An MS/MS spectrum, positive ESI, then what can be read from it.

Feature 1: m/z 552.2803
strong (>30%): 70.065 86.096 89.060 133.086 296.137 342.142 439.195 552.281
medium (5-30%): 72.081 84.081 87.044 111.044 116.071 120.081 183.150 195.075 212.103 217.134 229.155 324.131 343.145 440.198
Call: Tentatively CCC(C)C(NC(=O)C1CCCN1C(=O)C(Cc1ccccc1)NC(=O)C1CCCN1C(=O)CN)C(=O)O or a related isomer (C27H39N5O6, [M+Na]+). RT = 183 s.
Peaks:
  m/z 552.281 C27H39N5NaO6+ (precursor)
  m/z 439.195 C21H28N4NaO5+ (C6H11NO lost)
  m/z 296.137 C15H19N3NaO2+
  m/z 229.155 C11H21N2O3+
  m/z 217.134 C13H17N2O+
  m/z 212.103 C9H14N3O3+
  m/z 195.075 C7H12N2NaO3+
  m/z 183.150 C10H19N2O+
  m/z 120.081 C8H10N+
  m/z 116.071 C5H10NO2+
  m/z 111.044 C6H7O2+
  m/z 87.044 C4H7O2+
  m/z 86.096 C5H12N+
  m/z 84.081 C5H10N+
  m/z 72.081 C4H10N+
  m/z 70.065 C4H8N+
Ranked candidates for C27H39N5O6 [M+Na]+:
  CCC(C)C(NC(=O)C1CCCN1C(=O)C(Cc1ccccc1)NC(=O)C1CCCN1C(=O)CN)C(=O)O: 14%
  CC(C)CC(NC(=O)C1CCCN1C(=O)C(Cc1ccccc1)NC(=O)C1CCCN1C(=O)CN)C(=O)O: 6%
  not listed: 80%

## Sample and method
Organism: Lactobacillus acidophilus
MS platform: Q Exactive
Preparation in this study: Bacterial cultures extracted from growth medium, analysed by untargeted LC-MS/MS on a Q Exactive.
Time: 72 h
Material: bacterial culture
Treatment: no bile acids (control)
Strain: G000011985 | Lactobacillus acidophilus ATCC 832
Project: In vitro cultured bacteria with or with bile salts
Keywords: Bile acids, Mono-culture
Repository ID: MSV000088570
